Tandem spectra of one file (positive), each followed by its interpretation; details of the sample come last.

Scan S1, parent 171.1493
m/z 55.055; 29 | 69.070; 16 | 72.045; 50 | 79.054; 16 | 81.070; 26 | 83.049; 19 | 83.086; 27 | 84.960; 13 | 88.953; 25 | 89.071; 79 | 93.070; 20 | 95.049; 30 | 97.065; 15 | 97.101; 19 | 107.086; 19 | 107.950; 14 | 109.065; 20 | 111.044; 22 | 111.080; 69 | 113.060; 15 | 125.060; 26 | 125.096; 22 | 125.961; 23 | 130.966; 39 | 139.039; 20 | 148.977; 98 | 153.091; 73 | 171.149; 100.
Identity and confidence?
C9H19N2O+; most likely C9H18N2O as [M+H]+. No structure assigned. This scan alone may not settle the call. It comes off at 0.7 min.
Assigned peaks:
  171.149 = precursor
  111.080 = C7H11O+ loss of C2H8N2
  107.086 = C8H11+ loss of CH8N2O
  97.101 = C7H13+ loss of C2H6N2O
  97.065 = C6H9O+ loss of C3H10N2
  93.070 = C7H9+ loss of C2H10N2O
  89.071 = C3H9N2O+ loss of C6H10
  83.086 = C6H11+ loss of C3H8N2O
  83.049 = C5H7O+ loss of C4H12N2
  81.070 = C6H9+ loss of C3H10N2O
  79.054 = C6H7+ loss of C3H12N2O
  72.045 = C3H6NO+ loss of C6H13N
  69.070 = C5H9+
  55.055 = C4H7+
Chance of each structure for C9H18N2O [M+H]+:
  3-Cyclohexyl-1,1-dimethylurea, CN(C)C(=O)NC1CCCCC1: 19%
  other: 81%

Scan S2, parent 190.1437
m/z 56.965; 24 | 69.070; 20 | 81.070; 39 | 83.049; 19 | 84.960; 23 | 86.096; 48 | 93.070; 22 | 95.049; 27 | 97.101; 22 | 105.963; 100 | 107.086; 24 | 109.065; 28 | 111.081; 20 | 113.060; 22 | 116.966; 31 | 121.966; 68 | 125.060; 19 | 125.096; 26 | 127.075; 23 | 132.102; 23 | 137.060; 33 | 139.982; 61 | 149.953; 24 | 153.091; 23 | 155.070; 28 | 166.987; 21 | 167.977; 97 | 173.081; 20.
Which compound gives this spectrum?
Tentative composition C9H20NO3+. This scan alone may not settle the call. Much of the strong signal is not assigned to this ion. It comes off at 0.6 min.

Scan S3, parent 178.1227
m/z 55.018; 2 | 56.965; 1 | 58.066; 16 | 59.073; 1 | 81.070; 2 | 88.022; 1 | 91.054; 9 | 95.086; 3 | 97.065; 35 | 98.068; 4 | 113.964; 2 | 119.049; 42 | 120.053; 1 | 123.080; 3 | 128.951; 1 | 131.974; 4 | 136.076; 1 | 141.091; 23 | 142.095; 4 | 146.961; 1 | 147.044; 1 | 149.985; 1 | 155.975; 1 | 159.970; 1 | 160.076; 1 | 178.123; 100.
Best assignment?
[M]+ of C11H16NO; best candidate, uncertain: trimethyl(phenacyl)azanium, C[N+](C)(C)CC(=O)c1ccccc1. It comes off at 0.6 min.
Assigned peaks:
  178.123 = precursor
  119.049 = C8H7O+ loss of C3H9N
  97.065 = C6H9O+ loss of C5H7N
  95.086 = C7H11+ loss of C4H5NO
  91.054 = C7H7+ loss of C4H9NO
  81.070 = C6H9+ loss of C5H7NO
  58.066 = C3H8N+
Chance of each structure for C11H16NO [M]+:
  trimethyl(phenacyl)azanium, C[N+](C)(C)CC(=O)c1ccccc1: 69%
  other: 31%

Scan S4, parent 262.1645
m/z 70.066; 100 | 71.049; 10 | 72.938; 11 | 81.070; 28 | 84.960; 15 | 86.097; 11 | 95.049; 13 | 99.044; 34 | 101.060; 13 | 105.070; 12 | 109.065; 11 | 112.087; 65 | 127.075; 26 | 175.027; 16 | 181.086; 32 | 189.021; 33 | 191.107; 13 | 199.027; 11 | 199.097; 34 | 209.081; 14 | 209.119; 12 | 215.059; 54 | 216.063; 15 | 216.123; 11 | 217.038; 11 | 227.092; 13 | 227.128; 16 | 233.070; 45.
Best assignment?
The ion is C12H24NO5+. This scan alone may not settle the call. It comes off at 0.6 min.
Assigned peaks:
  227.128 = C12H19O4+ loss of H2O + NH3
  216.123 = C10H18NO4+ loss of C2H6O
  209.119 = C12H17O3+ loss of 2 H2O + NH3
  199.097 = C10H15O4+ loss of C2H9NO
  191.107 = C12H15O2+ loss of H9NO3
  181.086 = C10H13O3+ loss of C2H11NO2
  127.075 = C7H11O2+
  109.065 = C7H9O+
  105.070 = C8H9+
  101.060 = C5H9O2+
  99.044 = C5H7O2+
  95.049 = C6H7O+
  81.070 = C6H9+
  71.049 = C4H7O+

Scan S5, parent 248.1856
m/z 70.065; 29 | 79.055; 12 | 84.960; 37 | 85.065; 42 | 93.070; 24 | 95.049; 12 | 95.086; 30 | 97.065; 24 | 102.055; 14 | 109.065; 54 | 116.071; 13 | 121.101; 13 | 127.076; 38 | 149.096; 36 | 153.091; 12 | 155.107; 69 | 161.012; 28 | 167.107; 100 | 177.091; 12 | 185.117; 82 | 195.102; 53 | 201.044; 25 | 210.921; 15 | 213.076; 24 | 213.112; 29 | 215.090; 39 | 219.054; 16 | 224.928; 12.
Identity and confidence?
Tentative composition C12H26NO4+. It comes off at 0.7 min.
Assigned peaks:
  185.117 = C10H17O3+ loss of C2H9NO
  167.107 = C10H15O2+ loss of C2H11NO2
  155.107 = C9H15O2+ loss of C3H11NO2
  153.091 = C9H13O2+ loss of C3H13NO2
  149.096 = C10H13O+ loss of C2H13NO3
  127.076 = C7H11O2+
  109.065 = C7H9O+
  97.065 = C6H9O+
  95.086 = C7H11+
  95.049 = C6H7O+
  93.070 = C7H9+
  85.065 = C5H9O+
  79.055 = C6H7+

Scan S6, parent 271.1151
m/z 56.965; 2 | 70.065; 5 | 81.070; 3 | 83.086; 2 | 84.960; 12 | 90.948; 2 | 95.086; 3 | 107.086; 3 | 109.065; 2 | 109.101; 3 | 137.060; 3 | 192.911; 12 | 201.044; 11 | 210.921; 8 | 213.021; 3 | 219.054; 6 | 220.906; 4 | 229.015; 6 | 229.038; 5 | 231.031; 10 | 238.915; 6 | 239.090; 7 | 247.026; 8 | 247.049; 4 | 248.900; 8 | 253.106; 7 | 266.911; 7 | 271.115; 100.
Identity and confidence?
Mass differences fit H2O to 253.106, CH4O to 239.090. Low-mass fragments fit 109.101 C8H13+, 107.086 C8H11+, 95.086 C7H11+, 83.086 C6H11+, 81.070 C6H9+, 70.065 C4H8N+. Commonly read as 70.065 (proline immonium), though other structures fit. No formula scored well. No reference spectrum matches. It comes off at 0.6 min.

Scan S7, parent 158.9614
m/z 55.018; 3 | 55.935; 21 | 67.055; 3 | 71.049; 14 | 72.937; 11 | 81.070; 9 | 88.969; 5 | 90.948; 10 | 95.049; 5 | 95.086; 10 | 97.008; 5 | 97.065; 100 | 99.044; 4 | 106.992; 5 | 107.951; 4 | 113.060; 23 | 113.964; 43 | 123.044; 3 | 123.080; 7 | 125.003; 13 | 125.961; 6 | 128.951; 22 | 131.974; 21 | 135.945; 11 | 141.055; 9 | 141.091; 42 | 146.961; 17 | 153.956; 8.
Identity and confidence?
Probably not a sample metabolite as such: iron adduct ion, FeC3H5NO3+. This scan alone may not settle the call. It comes off at 0.6 min.

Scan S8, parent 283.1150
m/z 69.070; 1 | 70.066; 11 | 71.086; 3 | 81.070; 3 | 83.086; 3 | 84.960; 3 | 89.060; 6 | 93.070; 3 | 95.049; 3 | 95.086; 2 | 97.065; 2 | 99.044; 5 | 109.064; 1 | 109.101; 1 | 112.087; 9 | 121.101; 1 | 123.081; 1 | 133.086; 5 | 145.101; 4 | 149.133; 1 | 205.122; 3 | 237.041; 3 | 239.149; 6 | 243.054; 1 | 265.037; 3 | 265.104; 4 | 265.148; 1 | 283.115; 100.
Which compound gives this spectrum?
Mass differences fit H2O to 265.104. Low-mass fragments fit 145.101 C11H13+, 109.101 C8H13+, 95.086 C7H11+, 93.070 C7H9+, 89.060 C4H9O2+, 83.086 C6H11+, 81.070 C6H9+, 71.086 C5H11+, 70.066 C4H8N+, 69.070 C5H9+. Commonly read as 89.060 (polyethylene glycol unit), 70.066 (proline immonium), though other structures fit. No formula scored well. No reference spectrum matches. It comes off at 0.7 min.

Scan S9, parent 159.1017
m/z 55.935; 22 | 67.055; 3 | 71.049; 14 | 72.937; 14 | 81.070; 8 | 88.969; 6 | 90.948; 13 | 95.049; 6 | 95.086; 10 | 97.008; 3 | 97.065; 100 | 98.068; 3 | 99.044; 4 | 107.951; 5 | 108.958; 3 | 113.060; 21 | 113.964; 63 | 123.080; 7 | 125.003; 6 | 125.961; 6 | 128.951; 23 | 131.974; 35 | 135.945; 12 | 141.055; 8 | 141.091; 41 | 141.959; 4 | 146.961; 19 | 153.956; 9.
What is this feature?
C8H15O3+; most likely C8H14O3 as [M+H]+. No structure assigned. Much of the strong signal is not assigned to this ion. It comes off at 0.6 min.

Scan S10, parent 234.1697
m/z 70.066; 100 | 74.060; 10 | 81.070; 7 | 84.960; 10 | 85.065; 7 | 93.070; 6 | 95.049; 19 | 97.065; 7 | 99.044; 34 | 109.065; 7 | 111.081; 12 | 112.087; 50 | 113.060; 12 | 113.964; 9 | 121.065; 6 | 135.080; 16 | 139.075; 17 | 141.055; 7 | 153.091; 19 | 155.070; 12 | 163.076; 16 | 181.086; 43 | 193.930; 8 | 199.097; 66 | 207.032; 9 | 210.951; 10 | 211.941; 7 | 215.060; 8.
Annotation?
Tentative composition C11H24NO4+. This scan alone may not settle the call. It comes off at 0.6 min.
Assigned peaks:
  153.091 = C9H13O2+ loss of C2H11NO2
  139.075 = C8H11O2+ loss of C3H13NO2
  135.080 = C9H11O+ loss of C2H13NO3
  121.065 = C8H9O+
  113.060 = C6H9O2+
  111.081 = C7H11O+
  109.065 = C7H9O+
  99.044 = C5H7O2+
  97.065 = C6H9O+
  95.049 = C6H7O+
  93.070 = C7H9+
  85.065 = C5H9O+
  81.070 = C6H9+

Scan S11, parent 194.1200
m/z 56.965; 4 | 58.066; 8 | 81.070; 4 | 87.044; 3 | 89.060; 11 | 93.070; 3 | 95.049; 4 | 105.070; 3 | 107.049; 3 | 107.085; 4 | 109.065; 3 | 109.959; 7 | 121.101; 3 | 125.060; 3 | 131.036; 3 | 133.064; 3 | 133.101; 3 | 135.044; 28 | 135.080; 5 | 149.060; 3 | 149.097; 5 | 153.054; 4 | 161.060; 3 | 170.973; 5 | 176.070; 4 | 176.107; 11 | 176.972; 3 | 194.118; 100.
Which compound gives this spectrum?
C11H16NO2+; most likely C11H15NO2 as [M+H]+. No structure assigned. It comes off at 0.7 min.
Assigned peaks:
  194.118 = precursor
  176.107 = C11H14NO+ loss of H2O
  149.097 = C10H13O+ loss of CH3NO
  149.060 = C9H9O2+ loss of C2H7N
  135.080 = C9H11O+ loss of C2H5NO
  135.044 = C8H7O2+ loss of C3H9N
  133.064 = C9H9O+ loss of C2H7NO
  125.060 = C7H9O2+ loss of C4H7N
  109.065 = C7H9O+ loss of C4H7NO
  107.085 = C8H11+ loss of C3H5NO2
  107.049 = C7H7O+ loss of C4H9NO
  105.070 = C8H9+ loss of C3H7NO2
  95.049 = C6H7O+ loss of C5H9NO
  93.070 = C7H9+
  87.044 = C4H7O2+
  81.070 = C6H9+
  58.066 = C3H8N+

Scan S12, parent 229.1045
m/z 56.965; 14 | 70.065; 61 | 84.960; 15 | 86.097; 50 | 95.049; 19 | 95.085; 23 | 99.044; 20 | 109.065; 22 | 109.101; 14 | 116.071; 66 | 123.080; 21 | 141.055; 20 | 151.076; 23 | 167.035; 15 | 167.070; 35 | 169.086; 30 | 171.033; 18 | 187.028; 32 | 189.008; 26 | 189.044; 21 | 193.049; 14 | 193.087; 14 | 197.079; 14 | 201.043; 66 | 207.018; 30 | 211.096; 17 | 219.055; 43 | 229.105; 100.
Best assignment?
Mass differences fit CH4O to 197.079. Low-mass fragments fit 86.097 C5H12N+, 70.065 C4H8N+. Commonly read as 86.097 (leucine or isoleucine immonium), 70.065 (proline immonium), though other structures fit. No formula scored well. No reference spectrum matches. It comes off at 0.6 min.

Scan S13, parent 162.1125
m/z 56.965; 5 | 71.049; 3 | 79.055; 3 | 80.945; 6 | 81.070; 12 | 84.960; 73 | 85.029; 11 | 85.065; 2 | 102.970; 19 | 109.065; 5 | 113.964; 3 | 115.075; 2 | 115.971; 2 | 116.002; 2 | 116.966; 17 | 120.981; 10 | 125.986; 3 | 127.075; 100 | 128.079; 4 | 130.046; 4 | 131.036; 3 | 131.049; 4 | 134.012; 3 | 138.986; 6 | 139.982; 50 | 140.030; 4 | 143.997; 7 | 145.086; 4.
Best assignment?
C7H16NO3+; most likely C7H12O3 as [M+NH4]+. No structure assigned. Much of the strong signal is not assigned to this ion. It comes off at 0.7 min.

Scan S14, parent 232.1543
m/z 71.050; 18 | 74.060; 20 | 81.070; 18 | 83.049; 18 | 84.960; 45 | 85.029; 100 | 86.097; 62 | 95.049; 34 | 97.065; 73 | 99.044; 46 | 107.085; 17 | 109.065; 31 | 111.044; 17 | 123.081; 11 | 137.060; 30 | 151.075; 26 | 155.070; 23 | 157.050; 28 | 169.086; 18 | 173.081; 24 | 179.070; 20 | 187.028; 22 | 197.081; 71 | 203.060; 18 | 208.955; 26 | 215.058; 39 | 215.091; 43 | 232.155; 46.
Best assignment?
Tentative composition C11H22NO4+. It comes off at 0.6 min.
Assigned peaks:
  232.155 = precursor
  173.081 = C8H13O4+ loss of C3H9N
  169.086 = C9H13O3+ loss of C2H9NO
  155.070 = C8H11O3+ loss of C3H11NO
  151.075 = C9H11O2+ loss of C2H11NO2
  137.060 = C8H9O2+ loss of C3H13NO2
  111.044 = C6H7O2+
  109.065 = C7H9O+
  107.085 = C8H11+
  99.044 = C5H7O2+
  97.065 = C6H9O+
  95.049 = C6H7O+
  86.097 = C5H12N+
  85.029 = C4H5O2+
  83.049 = C5H7O+
  81.070 = C6H9+
  74.060 = C3H8NO+
  71.050 = C4H7O+

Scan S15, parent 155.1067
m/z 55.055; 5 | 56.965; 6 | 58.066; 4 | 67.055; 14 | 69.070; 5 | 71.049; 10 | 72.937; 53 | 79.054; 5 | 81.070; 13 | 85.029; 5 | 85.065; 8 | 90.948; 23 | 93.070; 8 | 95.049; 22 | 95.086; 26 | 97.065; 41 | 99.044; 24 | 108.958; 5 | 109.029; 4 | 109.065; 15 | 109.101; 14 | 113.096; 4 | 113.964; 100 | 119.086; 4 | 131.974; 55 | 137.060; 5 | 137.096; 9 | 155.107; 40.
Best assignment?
C9H15O2+; most likely C9H14O2 as [M+H]+. No structure assigned. Much of the strong signal is not assigned to this ion. It comes off at 0.6 min.

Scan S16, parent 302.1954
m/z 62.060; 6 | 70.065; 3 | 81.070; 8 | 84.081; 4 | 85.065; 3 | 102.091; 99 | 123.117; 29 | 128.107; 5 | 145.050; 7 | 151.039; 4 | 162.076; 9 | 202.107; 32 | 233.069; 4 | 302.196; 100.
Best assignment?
C15H28NO5+; most likely C15H27NO5 as [M+H]+. No structure assigned. It comes off at 0.6 min.
Assigned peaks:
  302.196 = precursor
  202.107 = C9H16NO4+
  162.076 = C6H12NO4+
  145.050 = C6H9O4+
  128.107 = C7H14NO+
  123.117 = C9H15+
  102.091 = C5H12NO+
  84.081 = C5H10N+
  81.070 = C6H9+
  62.060 = C2H8NO+
Chance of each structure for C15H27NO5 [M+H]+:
  CC1(C)CC(OC(=O)CCC(=O)O)CC(C)(C)N1CCO: 24%
  CC1(C)CC(O)CC(C)(C)N1C(CCCC(=O)O)C(=O)O (in silico): 3%
  other: 73%

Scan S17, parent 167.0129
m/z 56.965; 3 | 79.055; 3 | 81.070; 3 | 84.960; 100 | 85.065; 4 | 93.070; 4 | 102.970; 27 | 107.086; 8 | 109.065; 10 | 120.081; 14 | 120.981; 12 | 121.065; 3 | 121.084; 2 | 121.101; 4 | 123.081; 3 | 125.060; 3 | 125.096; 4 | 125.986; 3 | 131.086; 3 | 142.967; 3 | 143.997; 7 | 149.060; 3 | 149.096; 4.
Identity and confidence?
Reads as inorganic or metal-containing ion. It comes off at 0.6 min.

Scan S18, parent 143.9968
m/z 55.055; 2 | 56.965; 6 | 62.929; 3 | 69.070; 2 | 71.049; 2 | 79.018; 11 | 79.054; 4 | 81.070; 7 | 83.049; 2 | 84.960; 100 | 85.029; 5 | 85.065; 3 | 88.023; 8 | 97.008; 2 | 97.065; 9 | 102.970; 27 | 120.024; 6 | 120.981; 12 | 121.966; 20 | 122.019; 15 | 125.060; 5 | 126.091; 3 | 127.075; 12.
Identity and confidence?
Reads as inorganic or metal-containing ion. It comes off at 0.6 min.

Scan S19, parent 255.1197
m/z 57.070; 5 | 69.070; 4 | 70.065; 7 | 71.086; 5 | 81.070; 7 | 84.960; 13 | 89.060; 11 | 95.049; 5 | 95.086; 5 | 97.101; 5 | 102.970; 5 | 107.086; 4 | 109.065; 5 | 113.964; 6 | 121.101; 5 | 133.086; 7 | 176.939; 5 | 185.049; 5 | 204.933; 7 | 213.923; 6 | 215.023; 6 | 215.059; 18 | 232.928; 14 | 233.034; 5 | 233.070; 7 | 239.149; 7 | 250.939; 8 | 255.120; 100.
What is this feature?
Low-mass fragments fit 97.101 C7H13+, 95.086 C7H11+, 89.060 C4H9O2+, 81.070 C6H9+, 71.086 C5H11+, 69.070 C5H9+, 57.070 C4H9+. Commonly read as 89.060 (polyethylene glycol unit), though other structures fit. No formula scored well. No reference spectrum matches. It comes off at 0.6 min.

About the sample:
Source: Homo sapiens
Instrument: Q Exactive
Preparation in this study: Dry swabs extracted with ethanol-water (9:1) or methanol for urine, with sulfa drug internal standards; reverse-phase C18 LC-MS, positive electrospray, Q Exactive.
Run details: extract: ethanol-water (9:1); material: nasal cavity; clinical group: healthy; method: C18 positive ESI, Q Exactive
Project: Amerindians UrbanizationGradient
Keywords: feces, urine, skin, urban
Repository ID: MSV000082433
